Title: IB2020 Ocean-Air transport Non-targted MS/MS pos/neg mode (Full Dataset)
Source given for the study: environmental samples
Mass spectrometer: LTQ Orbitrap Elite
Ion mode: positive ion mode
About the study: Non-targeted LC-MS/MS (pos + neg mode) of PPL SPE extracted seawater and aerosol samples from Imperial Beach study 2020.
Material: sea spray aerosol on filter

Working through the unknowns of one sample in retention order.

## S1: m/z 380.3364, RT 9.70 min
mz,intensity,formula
57.0700,16,C4H9+
89.0589,24,
95.0851,27,C7H11+
109.1003,24,C8H13+
116.0704,100,
123.0800,14,C8H11O+
123.1164,23,C9H15+
124.1473,14,
191.1050,14,
265.9102,13,
268.0692,21,
269.8201,14,
338.3568,14,
362.2160,19,
Result: Best ion formula, uncertain: C20H46NO5+. A better scan would help confirm this.

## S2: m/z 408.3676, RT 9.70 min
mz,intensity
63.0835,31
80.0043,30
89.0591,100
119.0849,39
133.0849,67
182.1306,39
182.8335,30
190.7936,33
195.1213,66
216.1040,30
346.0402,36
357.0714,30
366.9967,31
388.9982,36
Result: Best ion formula, uncertain: C22H50NO5+. This spectrum alone may not be enough to confirm it.

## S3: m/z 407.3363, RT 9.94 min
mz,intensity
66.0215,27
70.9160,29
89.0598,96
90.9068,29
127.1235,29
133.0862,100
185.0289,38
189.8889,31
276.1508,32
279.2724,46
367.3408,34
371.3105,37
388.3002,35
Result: Tentatively Laureth-5, CCCCCCCCCCCCOCCOCCOCCOCCOCCO or a related isomer (C22H46O6, [M+H]+).

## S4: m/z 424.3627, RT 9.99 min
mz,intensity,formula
57.0706,8,C4H9+
71.0859,16,C5H11+
85.1011,19,C6H13+
89.0593,100,
117.0542,70,C5H9O3+
133.0856,70,
151.0957,7,C6H15O4+
177.1125,12,
199.2563,6,
239.1474,22,C10H23O6+
260.7979,6,
336.2198,6,
349.8138,6,
407.9971,12,
Result: [M+NH4]+ of C22H46O6; probably Laureth-5, CCCCCCCCCCCCOCCOCCOCCOCCOCCO or a near isomer. Class: Organooxygen compounds.
Chance of each structure for C22H46O6 [M+NH4]+: Laureth-5, CCCCCCCCCCCCOCCOCCOCCOCCOCCO 46%; CCCCCCCC(C)CCCOCCOCCOCCOCCOCCO 4%; CCCCCCC(C)CCCCOCCOCCOCCOCCOCCO 3%; something else 47%

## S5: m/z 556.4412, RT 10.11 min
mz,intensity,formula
57.0697,7,C4H9+
71.0852,20,C5H11+
73.0646,6,C4H9O+
85.1008,18,C6H13+
87.0436,4,C4H7O2+
89.0593,100,C4H9O2+
97.1004,4,C7H13+
107.0701,9,C4H11O3+
113.1316,3,
117.0904,9,C6H13O2+
130.0851,3,
133.0857,95,C6H13O3+
177.1118,21,C8H17O4+
257.2448,4,
Result: Tentatively Octaethylene glycol monododecyl ether, CCCCCCCCCCCCOCCOCCOCCOCCOCCOCCOCCOCCO or a related isomer (C28H58O9, [M+NH4]+).
Chance of each structure for C28H58O9 [M+NH4]+: Octaethylene glycol monododecyl ether, CCCCCCCCCCCCOCCOCCOCCOCCOCCOCCOCCOCCO 56%; something else 44%

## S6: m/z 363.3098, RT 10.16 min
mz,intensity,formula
57.0679,3,
57.0707,7,C4H9+
71.0859,16,C5H11+
73.0653,3,
85.1008,19,C6H13+
89.0593,100,
97.1014,3,
107.0699,14,C4H11O3+
113.1323,2,
130.0859,3,
133.0856,53,
151.0960,12,C6H15O4+
177.1118,8,
195.1225,16,C8H19O5+
Result: Tentatively 3,6,9,12-Tetraoxatetracosan-1-ol, CCCCCCCCCCCCOCCOCCOCCOCCO or a related isomer (C20H42O5, [M+H]+).
Chance of each structure for C20H42O5 [M+H]+: 3,6,9,12-Tetraoxatetracosan-1-ol, CCCCCCCCCCCCOCCOCCOCCOCCO 65%; something else 35%

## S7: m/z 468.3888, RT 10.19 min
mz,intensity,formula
57.0704,5,C4H9+
71.0852,15,C5H11+
73.0650,4,
85.1008,19,C6H13+
89.0594,100,
97.1007,4,C7H13+
107.0700,7,C4H11O3+
117.0905,7,C6H13O2+
133.0857,76,
177.1117,19,
195.1223,3,
257.2473,5,C16H33O2+
283.1752,9,C12H27O7+
455.9949,4,
Result: Tentatively Hexaethylene glycol monododecyl ether, CCCCCCCCCCCCOCCOCCOCCOCCOCCOCCO or a related isomer (C24H50O7, [M+NH4]+). Class: Organooxygen compounds.
Chance of each structure for C24H50O7 [M+NH4]+: Hexaethylene glycol monododecyl ether, CCCCCCCCCCCCOCCOCCOCCOCCOCCOCCO 55%; something else 45%

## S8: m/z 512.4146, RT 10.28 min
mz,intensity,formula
57.0707,8,C4H9+
71.0852,14,C5H11+
73.0650,5,C4H9O+
85.1007,20,C6H13+
89.0592,100,C4H9O2+
99.1166,5,C7H15+
107.0702,11,C4H11O3+
113.1324,7,C8H17+
117.0910,7,C6H13O2+
130.0859,6,
133.0855,81,C6H13O3+
162.0927,4,
177.1122,22,C8H17O4+
257.2462,4,
Result: Tentatively Dodecylheptaglycol, CCCCCCCCCCCCOCCOCCOCCOCCOCCOCCOCCO or a related isomer (C26H54O8, [M+NH4]+). Class: Organooxygen compounds.
Chance of each structure for C26H54O8 [M+NH4]+: Dodecylheptaglycol, CCCCCCCCCCCCOCCOCCOCCOCCOCCOCCOCCO 67%; something else 33%

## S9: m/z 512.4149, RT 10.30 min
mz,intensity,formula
71.0851,19,C5H11+
85.1006,16,C6H13+
89.0593,100,C4H9O2+
97.1012,5,C7H13+
99.1167,6,C7H15+
107.0702,8,C4H11O3+
117.0910,5,C6H13O2+
133.0855,79,C6H13O3+
169.1954,5,C12H25+
177.1115,22,C8H17O4+
185.0281,4,C4H9O8+
294.3649,3,
327.2016,3,
473.2957,3,
Result: Tentatively Dodecylheptaglycol, CCCCCCCCCCCCOCCOCCOCCOCCOCCOCCOCCO or a related isomer (C26H54O8, [M+NH4]+). Class: Organooxygen compounds.
Chance of each structure for C26H54O8 [M+NH4]+: Dodecylheptaglycol, CCCCCCCCCCCCOCCOCCOCCOCCOCCOCCOCCO 67%; something else 33%

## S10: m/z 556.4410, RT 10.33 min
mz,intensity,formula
57.0704,7,C4H9+
71.0852,16,C5H11+
73.0649,6,C4H9O+
85.1007,15,C6H13+
87.0438,5,C4H7O2+
89.0593,100,C4H9O2+
97.1008,3,
99.1167,4,C7H15+
107.0699,9,C4H11O3+
117.0904,6,C6H13O2+
119.0200,2,
133.0856,79,C6H13O3+
177.1118,21,C8H17O4+
257.2466,5,C16H33O2+
Result: [M+NH4]+ of C28H58O9; probably Octaethylene glycol monododecyl ether, CCCCCCCCCCCCOCCOCCOCCOCCOCCOCCOCCOCCO or a near isomer.
Chance of each structure for C28H58O9 [M+NH4]+: Octaethylene glycol monododecyl ether, CCCCCCCCCCCCOCCOCCOCCOCCOCCOCCOCCOCCO 73%; something else 27%

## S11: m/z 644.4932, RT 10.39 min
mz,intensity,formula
57.0701,8,C4H9+
71.0851,21,C5H11+
73.0647,6,C4H9O+
85.1007,16,C6H13+
87.0437,7,C4H7O2+
89.0592,100,C4H9O2+
97.1003,5,C7H13+
99.1159,5,C7H15+
107.0696,10,C4H11O3+
111.1158,4,C8H15+
113.1318,4,
117.0906,10,C6H13O2+
133.0855,83,C6H13O3+
177.1116,21,C8H17O4+
Result: Tentatively CCCCCCCCCCCCOCCOCCOCCOCCOCCOCCOCCOCCOCCOCCO or a related isomer (C32H66O11, [M+NH4]+).
Chance of each structure for C32H66O11 [M+NH4]+: CCCCCCCCCCCCOCCOCCOCCOCCOCCOCCOCCOCCOCCOCCO 52%; something else 48%

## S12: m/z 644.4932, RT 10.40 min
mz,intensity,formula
57.0705,5,C4H9+
71.0852,16,C5H11+
73.0649,6,C4H9O+
85.1008,18,C6H13+
87.0435,7,C4H7O2+
89.0593,100,C4H9O2+
97.1014,4,C7H13+
107.0701,10,C4H11O3+
111.1165,3,
117.0906,8,C6H13O2+
130.0862,4,
133.0856,82,C6H13O3+
177.1119,22,C8H17O4+
257.2457,3,
Result: Tentatively CCCCCCCCCCCCOCCOCCOCCOCCOCCOCCOCCOCCOCCOCCO or a related isomer (C32H66O11, [M+NH4]+). Class: Organooxygen compounds.
Chance of each structure for C32H66O11 [M+NH4]+: CCCCCCCCCCCCOCCOCCOCCOCCOCCOCCOCCOCCOCCOCCO 52%; something else 48%

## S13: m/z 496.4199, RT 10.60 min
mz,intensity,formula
57.0704,12,C4H9+
59.0498,20,C3H7O+
71.0852,62,C5H11+
85.1010,7,C6H13+
89.0592,67,
117.0907,37,C6H13O2+
133.0857,100,
169.8914,7,
177.1113,32,
221.9171,8,
283.1749,42,C12H27O7+
310.1017,9,
318.8111,8,
401.3324,7,
Result: Tentatively 3,6,9,12,15,18-Hexaoxadotriacontan-1-ol, CCCCCCCCCCCCCCOCCOCCOCCOCCOCCOCCO or a related isomer (C26H54O7, [M+NH4]+).
Chance of each structure for C26H54O7 [M+NH4]+: 3,6,9,12,15,18-Hexaoxadotriacontan-1-ol, CCCCCCCCCCCCCCOCCOCCOCCOCCOCCOCCO 34%; CCCCCCCCCCCCCOCC(C)OCCOCCOCCOCCOCCO (in silico) 3%; CCCCCCCCCCCCC(C)OCCOCCOCCOCCOCCOCCO (in silico) 3%; something else 60%

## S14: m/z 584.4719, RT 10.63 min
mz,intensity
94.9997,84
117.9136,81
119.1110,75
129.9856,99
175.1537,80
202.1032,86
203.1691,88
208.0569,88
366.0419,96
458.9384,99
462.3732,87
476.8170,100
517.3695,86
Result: Best ion formula, uncertain: C30H66NO9+. A better scan would help confirm this.

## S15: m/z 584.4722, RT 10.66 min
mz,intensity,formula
50.9785,12,
71.0855,13,C5H11+
76.0866,13,
85.1008,21,C6H13+
89.0593,69,C4H9O2+
117.0903,18,C6H13O2+
133.0855,100,C6H13O3+
175.1897,14,
177.1114,22,C8H17O4+
245.2446,13,
282.8469,12,
363.6876,20,
385.2899,14,
457.3534,14,
Result: Tentatively CCCCCCCCCCCCCCOCCOCCOCCOCCOCCOCCOCCOCCO or a related isomer (C30H62O9, [M+NH4]+).
Chance of each structure for C30H62O9 [M+NH4]+: CCCCCCCCCCCCCCOCCOCCOCCOCCOCCOCCOCCOCCO 56%; something else 44%
